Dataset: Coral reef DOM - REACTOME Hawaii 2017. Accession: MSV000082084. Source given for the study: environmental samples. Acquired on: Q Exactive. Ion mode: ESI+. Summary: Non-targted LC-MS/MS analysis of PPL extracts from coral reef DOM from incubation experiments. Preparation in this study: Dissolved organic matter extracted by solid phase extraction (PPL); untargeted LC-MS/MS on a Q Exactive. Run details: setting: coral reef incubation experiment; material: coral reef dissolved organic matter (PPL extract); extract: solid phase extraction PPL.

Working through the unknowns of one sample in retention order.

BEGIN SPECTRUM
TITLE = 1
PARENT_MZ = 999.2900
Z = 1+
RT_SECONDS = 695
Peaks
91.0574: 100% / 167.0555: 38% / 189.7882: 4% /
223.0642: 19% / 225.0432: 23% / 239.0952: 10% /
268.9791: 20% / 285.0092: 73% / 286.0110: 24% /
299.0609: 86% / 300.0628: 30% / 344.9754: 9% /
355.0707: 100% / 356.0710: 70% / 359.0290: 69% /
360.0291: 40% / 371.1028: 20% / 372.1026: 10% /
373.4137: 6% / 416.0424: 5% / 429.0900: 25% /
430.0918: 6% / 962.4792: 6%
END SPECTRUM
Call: Reads as siloxane background ion.

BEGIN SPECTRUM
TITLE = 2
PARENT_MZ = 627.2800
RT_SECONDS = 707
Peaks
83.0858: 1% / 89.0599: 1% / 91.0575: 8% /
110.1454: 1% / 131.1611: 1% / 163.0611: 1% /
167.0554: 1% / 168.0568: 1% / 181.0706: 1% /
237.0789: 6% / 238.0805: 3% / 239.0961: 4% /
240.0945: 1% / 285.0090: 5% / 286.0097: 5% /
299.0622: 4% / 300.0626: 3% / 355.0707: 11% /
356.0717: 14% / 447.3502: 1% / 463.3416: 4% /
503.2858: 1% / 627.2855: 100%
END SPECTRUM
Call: Fragments with one fitting formula: 89.0599 C4H9O2+, 83.0858 C6H11+. Formula: undetermined. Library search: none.

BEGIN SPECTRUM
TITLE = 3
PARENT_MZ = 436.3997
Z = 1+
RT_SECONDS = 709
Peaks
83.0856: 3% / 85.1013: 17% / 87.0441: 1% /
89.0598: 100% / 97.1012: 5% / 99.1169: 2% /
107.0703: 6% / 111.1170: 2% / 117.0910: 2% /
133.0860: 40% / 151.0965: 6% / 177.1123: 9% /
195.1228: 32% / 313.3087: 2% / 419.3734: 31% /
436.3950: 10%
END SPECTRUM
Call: Fragments with one fitting formula: 133.0860 C6H13O3+, 107.0703 C4H11O3+, 97.1012 C7H13+, 89.0598 C4H9O2+, 85.1013 C6H13+. Possible markers: 133.0860 (polyethylene glycol unit), 89.0598 (polyethylene glycol unit). Formula: undetermined. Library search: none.

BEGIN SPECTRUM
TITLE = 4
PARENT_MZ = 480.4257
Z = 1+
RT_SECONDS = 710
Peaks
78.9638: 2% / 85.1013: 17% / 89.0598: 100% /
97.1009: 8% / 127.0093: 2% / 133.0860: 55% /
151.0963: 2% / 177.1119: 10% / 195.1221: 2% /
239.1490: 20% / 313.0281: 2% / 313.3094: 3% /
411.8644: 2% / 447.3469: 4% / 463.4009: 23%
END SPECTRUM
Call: Fragments with one fitting formula: 133.0860 C6H13O3+, 97.1009 C7H13+, 89.0598 C4H9O2+, 85.1013 C6H13+. Possible markers: 133.0860 (polyethylene glycol unit), 89.0598 (polyethylene glycol unit). Formula: undetermined. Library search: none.

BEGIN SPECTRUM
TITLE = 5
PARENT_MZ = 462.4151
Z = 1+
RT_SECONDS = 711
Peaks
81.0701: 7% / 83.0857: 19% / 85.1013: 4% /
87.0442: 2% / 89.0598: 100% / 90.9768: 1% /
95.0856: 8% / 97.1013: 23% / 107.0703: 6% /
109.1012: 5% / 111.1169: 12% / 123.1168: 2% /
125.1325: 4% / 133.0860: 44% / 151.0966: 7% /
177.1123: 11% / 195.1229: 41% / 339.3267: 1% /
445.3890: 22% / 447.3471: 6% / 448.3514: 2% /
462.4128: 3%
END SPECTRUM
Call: Fragments with one fitting formula: 133.0860 C6H13O3+, 111.1169 C8H15+, 107.0703 C4H11O3+, 97.1013 C7H13+, 95.0856 C7H11+, 89.0598 C4H9O2+, 83.0857 C6H11+, 81.0701 C6H9+. Possible markers: 133.0860 (polyethylene glycol unit), 89.0598 (polyethylene glycol unit). Formula: undetermined. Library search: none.

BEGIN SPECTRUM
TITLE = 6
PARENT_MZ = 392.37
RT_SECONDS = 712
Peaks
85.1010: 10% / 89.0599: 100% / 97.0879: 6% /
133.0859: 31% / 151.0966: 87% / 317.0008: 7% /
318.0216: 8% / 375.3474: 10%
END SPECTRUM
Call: Fragments with one fitting formula: 89.0599 C4H9O2+, 85.1010 C6H13+. Possible markers: 89.0599 (polyethylene glycol unit). Formula: undetermined. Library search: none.

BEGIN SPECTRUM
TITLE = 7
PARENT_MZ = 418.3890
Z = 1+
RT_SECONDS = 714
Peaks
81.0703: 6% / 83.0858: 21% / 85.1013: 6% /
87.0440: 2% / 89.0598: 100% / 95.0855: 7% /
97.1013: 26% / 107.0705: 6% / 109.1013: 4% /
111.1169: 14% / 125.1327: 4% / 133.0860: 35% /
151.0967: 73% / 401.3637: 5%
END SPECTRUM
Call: Fragments with one fitting formula: 133.0860 C6H13O3+, 111.1169 C8H15+, 107.0705 C4H11O3+, 97.1013 C7H13+, 95.0855 C7H11+, 89.0598 C4H9O2+, 85.1013 C6H13+, 83.0858 C6H11+, 81.0703 C6H9+. Possible markers: 133.0860 (polyethylene glycol unit), 89.0598 (polyethylene glycol unit). Formula: undetermined. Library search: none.

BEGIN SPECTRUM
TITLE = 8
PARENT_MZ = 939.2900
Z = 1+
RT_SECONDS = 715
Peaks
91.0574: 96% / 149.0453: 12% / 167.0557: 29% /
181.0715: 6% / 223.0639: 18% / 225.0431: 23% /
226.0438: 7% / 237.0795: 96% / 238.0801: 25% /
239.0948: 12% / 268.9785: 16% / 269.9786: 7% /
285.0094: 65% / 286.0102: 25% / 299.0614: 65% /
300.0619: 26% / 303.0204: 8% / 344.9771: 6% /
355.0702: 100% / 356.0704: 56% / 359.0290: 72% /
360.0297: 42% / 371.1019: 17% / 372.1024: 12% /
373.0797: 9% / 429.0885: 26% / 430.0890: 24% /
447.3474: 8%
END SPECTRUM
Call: Reads as siloxane background ion.
